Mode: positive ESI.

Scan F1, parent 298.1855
282.157(11)
281.159(92) [C12H25O7+ (NH3 lost)]
249.073(13)
232.969(11)
207.124(18) [C9H19O5+ (C3H9NO2 lost)]
190.952(9)
165.052(8)
152.943(9)
133.088(25)
132.070(12)
131.071(100) [C6H11O3+]
103.040(21) [C4H7O3+]
89.062(12)
81.071(14) [C6H9+]
Interpretation: Tentative composition C12H28NO7+. This ion alone may not settle the call. Retention time: 162 s.

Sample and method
Species: Homo sapiens
Instrument: maXis
Study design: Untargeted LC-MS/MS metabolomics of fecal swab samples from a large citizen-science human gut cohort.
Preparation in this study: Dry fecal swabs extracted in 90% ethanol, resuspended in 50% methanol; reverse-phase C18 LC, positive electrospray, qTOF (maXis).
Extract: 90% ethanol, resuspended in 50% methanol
Clinical group: healthy
Material: feces
Title: AmericanGut3K dataset
Tags: Fecal
Repository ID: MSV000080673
